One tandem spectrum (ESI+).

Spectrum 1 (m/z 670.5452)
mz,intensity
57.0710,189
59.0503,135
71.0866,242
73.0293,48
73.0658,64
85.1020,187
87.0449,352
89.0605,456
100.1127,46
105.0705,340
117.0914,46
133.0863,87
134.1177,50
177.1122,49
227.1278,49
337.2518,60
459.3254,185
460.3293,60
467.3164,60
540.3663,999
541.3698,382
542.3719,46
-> The ion is C35H76NO10+. Class: Organooxygen compounds. Eluted at 995 s.
Peaks: m/z 57.0710 C4H9+; m/z 59.0503 C3H7O+; m/z 71.0866 C5H11+; m/z 73.0293 C3H5O2+; m/z 73.0658 C4H9O+; m/z 85.1020 C6H13+; m/z 87.0449 C4H7O2+; m/z 105.0705 C8H9+; m/z 117.0914 C6H13O2+; m/z 227.1278 C12H19O4+

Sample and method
Organism: Fusarium fujikuroi
MS platform: Q Exactive
Treatment: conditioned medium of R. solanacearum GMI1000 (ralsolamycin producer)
Material: culture extract
Medium: high-nitrogen ICI medium (60 mM NH4NO3)
Data set: Fusarium
